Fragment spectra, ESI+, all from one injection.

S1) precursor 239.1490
89.0602 = 100% <C4H9O2+>
133.0860 = 41% <C6H13O3+>
84.0813 = 8%
221.1283 = 4%
177.1124 = 4%
151.0967 = 3%
[M+H]+ of C10H22O6, probably pentaethylene glycol, OCCOCCOCCOCCOCCO. Observed at 0.7 min.
Candidates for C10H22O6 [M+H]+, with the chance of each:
- pentaethylene glycol, OCCOCCOCCOCCOCCO 83%
- something else 17%

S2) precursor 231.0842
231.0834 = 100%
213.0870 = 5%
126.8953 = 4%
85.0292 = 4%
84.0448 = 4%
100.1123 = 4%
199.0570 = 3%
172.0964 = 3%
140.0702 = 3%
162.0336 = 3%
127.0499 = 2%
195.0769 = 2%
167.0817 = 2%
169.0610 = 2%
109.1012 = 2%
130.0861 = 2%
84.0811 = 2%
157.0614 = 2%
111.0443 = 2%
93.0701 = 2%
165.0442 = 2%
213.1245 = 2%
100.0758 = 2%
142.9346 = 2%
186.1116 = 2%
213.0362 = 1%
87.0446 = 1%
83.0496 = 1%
Fragments with one fitting formula: 169.0610 C7H9N2O3+, 167.0817 C8H11N2O2+, 157.0614 C6H9N2O3+, 127.0499 C5H7N2O2+, 100.0758 C5H10NO+, 93.0701 C7H9+, 87.0446 C4H7O2+, 84.0811 C5H10N+, 84.0448 C4H6NO+. Often a marker: 84.0811 (lysine or pipecolate immonium), 84.0448 (glutamate or glutamine fragment); isomers are possible. Observed at 0.7 min.

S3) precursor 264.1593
264.1600 = 100% <C15H22NO3+ precursor>
246.1125 = 3%
204.0872 = 3%
218.1179 = 3% <C13H16NO2+>
111.0445 = 2% <C6H7O2+>
144.0658 = 1% <C6H10NO3+>
211.0977 = 1%
126.0543 = 1% <C6H8NO2+>
143.1102 = 1%
84.0451 = 1% <C4H6NO+>
124.0759 = 1% <C7H10NO+>
164.0295 = 1%
98.0605 = 1% <C5H8NO+>
123.0440 = 1% <C7H7O2+>
83.0495 = 1% <C5H7O+>
81.8740 = 1%
Best ion formula, uncertain: C15H22NO3+. Observed at 0.8 min.

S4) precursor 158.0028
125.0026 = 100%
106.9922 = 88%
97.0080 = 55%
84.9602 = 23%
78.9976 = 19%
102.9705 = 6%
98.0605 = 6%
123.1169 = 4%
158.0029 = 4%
Likely calcium adduct ion: CaC6H4N3+. Observed at 0.8 min.

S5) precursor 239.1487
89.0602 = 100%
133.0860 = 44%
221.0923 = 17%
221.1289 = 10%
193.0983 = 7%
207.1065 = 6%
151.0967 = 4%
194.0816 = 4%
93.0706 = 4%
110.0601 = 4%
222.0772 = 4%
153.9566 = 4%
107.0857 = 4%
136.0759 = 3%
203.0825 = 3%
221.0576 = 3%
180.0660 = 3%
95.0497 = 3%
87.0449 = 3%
Formula candidates: C10H23O6+ (43% of fragment height). Top candidate: [M+H]+ of C10H22O6. If C10H23O6+: assigned ions: 151.0967 C6H15O4+, 133.0860 C6H13O3+, 89.0602 C4H9O2+. Observed at 0.9 min.

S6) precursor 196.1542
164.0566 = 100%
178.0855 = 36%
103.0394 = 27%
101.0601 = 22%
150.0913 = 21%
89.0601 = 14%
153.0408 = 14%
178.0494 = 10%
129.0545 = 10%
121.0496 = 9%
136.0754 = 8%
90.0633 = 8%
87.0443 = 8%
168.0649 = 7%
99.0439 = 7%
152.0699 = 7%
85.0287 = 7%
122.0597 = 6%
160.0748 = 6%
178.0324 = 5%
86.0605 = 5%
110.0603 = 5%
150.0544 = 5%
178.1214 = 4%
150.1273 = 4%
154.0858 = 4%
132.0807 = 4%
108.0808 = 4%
Best ion formula, uncertain: C8H22NO4+. This spectrum alone may not be enough to confirm it. Observed at 0.9 min.

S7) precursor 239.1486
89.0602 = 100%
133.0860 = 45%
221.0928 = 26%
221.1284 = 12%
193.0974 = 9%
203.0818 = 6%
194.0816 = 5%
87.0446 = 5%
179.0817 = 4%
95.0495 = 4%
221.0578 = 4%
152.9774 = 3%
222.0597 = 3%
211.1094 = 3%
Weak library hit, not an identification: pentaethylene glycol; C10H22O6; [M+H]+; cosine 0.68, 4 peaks. Formula candidates: C10H23O6+ (46% of fragment height). Top candidate: [M+H]+ of C10H22O6. If C10H23O6+: main product ions: 133.0860 C6H13O3+, 89.0602 C4H9O2+, 87.0446 C4H7O2+. Observed at 1.0 min.

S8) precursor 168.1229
89.0602 = 100% <C4H9O2+>
151.0964 = 49% <C6H15O4+>
133.0859 = 12% <C6H13O3+>
107.0706 = 5% <C4H11O3+>
[M+NH4]+ of C6H14O4, probably Triethylene glycol, OCCOCCOCCO. Class: Organooxygen compounds. Observed at 1.0 min.
Candidates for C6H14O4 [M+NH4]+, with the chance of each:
- Triethylene glycol, OCCOCCOCCO 81%
- something else 19%

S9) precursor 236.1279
236.1278 = 100% <C13H18NO3+ precursor>
218.1179 = 7% <C13H16NO2+>
218.0810 = 3%
176.1065 = 2% <C11H14NO+>
192.1022 = 2% <C11H14NO2+>
190.1225 = 2% <C12H16NO+>
190.0867 = 2% <C11H12NO2+>
200.1069 = 1% <C13H14NO+>
201.0750 = 1%
218.1001 = 1%
155.0700 = 1% <C8H11O3+>
146.0806 = 1% <C6H12NO3+>
122.0811 = 1% <C4H12NO3+>
174.0911 = 1% <C11H12NO+>
88.0757 = 1% <C4H10NO+>
204.0671 = 1%
183.0652 = 1%
132.1017 = 1% <C6H14NO2+>
178.0871 = 1% <C10H12NO2+>
148.0757 = 1% <C9H10NO+>
172.1112 = 1%
91.0544 = 1% <C7H7+>
162.0912 = 1% <C10H12NO+>
126.0551 = 1% <C6H8NO2+>
174.1274 = 1% <C12H16N+>
218.1537 = 1%
95.0494 = 1% <C6H7O+>
129.0543 = 1% <C6H9O3+>
Likely formula C13H17NO3 ([M+H]+, ion C13H18NO3+). Observed at 1.0 min.

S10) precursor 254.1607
195.1127 = 100% <C10H15N2O2+>
254.1608 = 59% <C11H20N5O2+ precursor>
194.1298 = 13% <C10H16N3O+>
167.1179 = 8% <C9H15N2O+>
237.1347 = 6% <C11H17N4O2+>
236.0903 = 4%
125.0710 = 4%
98.0605 = 3%
Tentatively Verpacamide A, NC(N)=NCCCC1NC(=O)C2CCCN2C1=O or a related isomer (C11H19N5O2, [M+H]+). Observed at 1.1 min.
Candidates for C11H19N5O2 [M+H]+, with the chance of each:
- Verpacamide A, NC(N)=NCCCC1NC(=O)C2CCCN2C1=O 59%
- something else 41%

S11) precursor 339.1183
339.1183 = 100% <C15H19N2O7+ precursor>
321.1076 = 79% <C15H17N2O6+>
321.1447 = 34%
293.1122 = 33%
100.1123 = 26% <C6H14N+>
303.0971 = 24% <C15H15N2O5+>
275.1014 = 17%
322.0932 = 17% <C15H16NO7+>
232.0968 = 12% <C13H14NO3+>
303.1335 = 12%
111.0445 = 11% <C6H7O2+>
109.0650 = 10% <C7H9O+>
322.1395 = 10%
187.0750 = 9% <C12H11O2+>
149.0595 = 9% <C9H9O2+>
276.0868 = 9% <C14H14NO5+>
233.0929 = 9% <C12H13N2O3+>
229.0848 = 8%
260.0914 = 8% <C14H14NO4+>
304.0840 = 8%
95.0496 = 8% <C6H7O+>
275.1355 = 8%
110.0606 = 7% <C6H8NO+>
278.1021 = 7% <C14H16NO5+>
321.0689 = 7%
131.0856 = 7% <C10H11+>
251.1039 = 7% <C12H15N2O4+>
204.1022 = 7% <C12H14NO2+>
Likely formula C15H18N2O7 ([M+H]+, ion C15H19N2O7+). Observed at 1.1 min.

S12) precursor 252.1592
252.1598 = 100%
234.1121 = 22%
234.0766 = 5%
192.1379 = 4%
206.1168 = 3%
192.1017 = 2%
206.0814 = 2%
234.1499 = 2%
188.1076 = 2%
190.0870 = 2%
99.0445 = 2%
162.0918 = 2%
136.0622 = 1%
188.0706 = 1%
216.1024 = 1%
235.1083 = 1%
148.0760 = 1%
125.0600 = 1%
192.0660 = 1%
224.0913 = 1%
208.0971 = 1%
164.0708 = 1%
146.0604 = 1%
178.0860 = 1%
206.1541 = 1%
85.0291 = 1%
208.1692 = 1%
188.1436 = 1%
Best ion formula, uncertain: C14H22NO3+. Observed at 1.1 min.

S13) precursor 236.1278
236.1277 = 100% <C13H18NO3+ precursor>
218.1178 = 8% <C13H16NO2+>
218.0816 = 3%
176.1069 = 3% <C11H14NO+>
192.1010 = 2%
190.0853 = 2%
190.1226 = 2% <C12H16NO+>
162.0910 = 1% <C10H12NO+>
88.0760 = 1% <C4H10NO+>
146.0811 = 1% <C6H12NO3+>
138.0547 = 1% <C7H8NO2+>
176.0705 = 1% <C10H10NO2+>
155.0698 = 1% <C8H11O3+>
126.0547 = 1% <C6H8NO2+>
178.0861 = 1% <C10H12NO2+>
146.0963 = 1% <C10H12N+>
111.0440 = 1% <C6H7O2+>
208.0968 = 1% <C11H14NO3+>
200.1068 = 1% <C13H14NO+>
110.0603 = 1% <C6H8NO+>
174.1279 = 1% <C12H16N+>
172.1120 = 1% <C12H14N+>
150.0910 = 1% <C9H12NO+>
141.0540 = 1% <C7H9O3+>
113.0600 = 1% <C6H9O2+>
91.0547 = 1% <C7H7+>
201.0748 = 1%
97.0284 = 1% <C5H5O2+>
Likely formula C13H17NO3 ([M+H]+, ion C13H18NO3+). Observed at 1.1 min.

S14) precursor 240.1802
195.1229 = 100% <C8H19O5+>
89.0602 = 60% <C4H9O2+>
133.0859 = 36%
103.0393 = 34% <C4H7O3+>
222.0749 = 20%
194.0807 = 12%
222.1487 = 11%
85.0290 = 9% <C4H5O2+>
97.0286 = 7% <C5H5O2+>
222.1120 = 7%
107.0703 = 6% <C4H11O3+>
181.1452 = 6%
99.0443 = 6% <C5H7O2+>
151.0959 = 6% <C6H15O4+>
182.1173 = 6%
145.0495 = 5%
177.1119 = 5% <C8H17O4+>
180.1379 = 5%
223.1073 = 5%
204.1017 = 5%
127.0389 = 5%
178.0859 = 5%
87.0445 = 4% <C4H7O2+>
86.0603 = 4%
81.0337 = 4% <C5H5O+>
222.0398 = 4%
176.0697 = 4%
181.0963 = 4%
Likely formula C10H22O5 ([M+NH4]+, ion C10H26NO5+). Class: Organooxygen compounds. Observed at 1.1 min.
Candidates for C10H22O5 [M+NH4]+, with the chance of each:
- 3,6,9,12-Tetraoxatetradecan-1-ol, CCOCCOCCOCCOCCO 43%
- something else 57%

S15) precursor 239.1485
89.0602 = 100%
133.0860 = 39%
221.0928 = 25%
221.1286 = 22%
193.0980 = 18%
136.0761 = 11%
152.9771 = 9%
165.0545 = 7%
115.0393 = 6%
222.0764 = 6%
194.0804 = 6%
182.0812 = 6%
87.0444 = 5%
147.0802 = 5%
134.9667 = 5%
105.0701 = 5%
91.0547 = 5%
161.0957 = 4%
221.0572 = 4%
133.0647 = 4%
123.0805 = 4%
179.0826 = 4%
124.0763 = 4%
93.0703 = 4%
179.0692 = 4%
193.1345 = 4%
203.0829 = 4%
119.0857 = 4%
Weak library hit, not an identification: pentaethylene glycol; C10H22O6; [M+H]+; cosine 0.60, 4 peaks. Formula candidates: C10H23O6+ (38% of fragment height). Fragments with one fitting formula: 133.0860 C6H13O3+, 89.0602 C4H9O2+. Often a marker: 133.0860 (polyethylene glycol unit), 89.0602 (polyethylene glycol unit); isomers are possible. Observed at 1.2 min.

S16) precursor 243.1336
243.1332 = 100% <C11H19N2O4+ precursor>
225.1596 = 23%
98.0968 = 18% <C6H12N+>
226.1436 = 13%
116.0709 = 7% <C5H10NO2+>
81.0704 = 7% <C6H9+>
201.1231 = 6% <C9H17N2O3+>
140.0705 = 6% <C7H10NO2+>
116.1070 = 4% <C6H14NO+>
196.1329 = 3%
100.1125 = 3% <C6H14N+>
207.1490 = 3%
110.0603 = 3% <C6H8NO+>
184.0967 = 3% <C9H14NO3+>
225.1228 = 3% <C11H17N2O3+>
96.0809 = 3% <C6H10N+>
208.1331 = 2%
142.0857 = 2% <C7H12NO2+>
79.0546 = 2% <C6H7+>
112.0755 = 2% <C6H10NO+>
82.0653 = 2% <C5H8N+>
94.0651 = 2% <C6H8N+>
197.1279 = 2% <C10H17N2O2+>
183.1127 = 2% <C9H15N2O2+>
95.0492 = 2% <C6H7O+>
124.0752 = 2% <C7H10NO+>
98.0601 = 2% <C5H8NO+>
91.0545 = 2% <C7H7+>
Best ion formula, uncertain: C11H19N2O4+. Observed at 1.2 min.

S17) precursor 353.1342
353.1343 = 100% <C16H21N2O7+ precursor>
335.1233 = 61% <C16H19N2O6+>
100.1124 = 47% <C6H14N+>
317.1111 = 24%
335.0850 = 21%
307.1271 = 15%
336.1134 = 15%
289.1172 = 12%
335.1605 = 9%
291.1331 = 8%
136.0757 = 8% <C8H10NO+>
199.1129 = 8% <C14H15O+>
275.1013 = 7%
85.0286 = 7% <C4H5O2+>
109.0651 = 7% <C7H9O+>
271.1059 = 7% <C12H17NO6+•>
318.0986 = 7%
168.0660 = 7% <C8H10NO3+>
300.0882 = 7%
83.0862 = 7% <C6H11+>
152.0706 = 7% <C8H10NO2+>
290.1031 = 7% <C15H16NO5+>
293.1140 = 6% <C14H17N2O5+>
311.1238 = 6% <C14H19N2O6+>
133.0642 = 6% <C9H9O+>
124.0758 = 6% <C7H10NO+>
308.1153 = 6%
307.0891 = 6%
Best ion formula, uncertain: C16H21N2O7+. A better scan would help confirm this. Observed at 1.2 min.

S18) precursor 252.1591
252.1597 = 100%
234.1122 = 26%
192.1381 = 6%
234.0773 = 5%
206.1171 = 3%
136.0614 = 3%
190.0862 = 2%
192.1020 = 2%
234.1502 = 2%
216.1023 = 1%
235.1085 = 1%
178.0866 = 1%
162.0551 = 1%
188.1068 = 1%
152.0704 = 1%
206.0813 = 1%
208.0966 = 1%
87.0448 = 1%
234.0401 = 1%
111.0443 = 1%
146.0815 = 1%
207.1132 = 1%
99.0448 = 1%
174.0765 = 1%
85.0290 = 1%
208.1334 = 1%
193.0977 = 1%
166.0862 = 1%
Best ion formula, uncertain: C14H22NO3+. Observed at 1.2 min.

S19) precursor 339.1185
339.1178 = 100% <C15H19N2O7+ precursor>
321.1080 = 75% <C15H17N2O6+>
100.1125 = 70% <C6H14N+>
321.1440 = 39%
293.1119 = 24%
275.1030 = 22% <C14H15N2O4+>
322.0934 = 19% <C15H16NO7+>
303.0963 = 17%
277.1185 = 15% <C14H17N2O4+>
101.1159 = 14%
276.0881 = 13%
322.1362 = 13%
303.1320 = 12%
83.0863 = 12% <C6H11+>
204.1025 = 12% <C12H14NO2+>
259.1086 = 10% <C14H15N2O3+>
304.0822 = 9% <C15H14NO6+>
232.0957 = 9%
257.0833 = 9%
247.1083 = 9% <C13H15N2O3+>
218.0814 = 8% <C12H12NO3+>
304.1172 = 8%
321.1832 = 8%
109.0650 = 8% <C7H9O+>
188.1074 = 7% <C12H14NO+>
295.1278 = 7%
110.0606 = 7% <C6H8NO+>
229.1217 = 7%
Likely formula C15H18N2O7 ([M+H]+, ion C15H19N2O7+). Observed at 1.2 min.
Candidates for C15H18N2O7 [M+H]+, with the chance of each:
- O=C(O)C1=NC(C(=O)O)CC(C=CN2CC(O)CCC2C(=O)O)=C1 (in silico) 13%
- something else 87%

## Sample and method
Source given for the study: environmental samples
MS platform: Q Exactive
Preparation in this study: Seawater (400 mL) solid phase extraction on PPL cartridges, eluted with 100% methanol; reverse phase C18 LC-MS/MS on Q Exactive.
Sample metadata: depth (m): 10; material: seawater dissolved organic matter; setting: reef; method: C18 reverse phase, Q Exactive; extract: solid phase extraction (PPL), methanol elution
Project: DOM samples from Aruba 2019
Keywords: dissolved organic matter
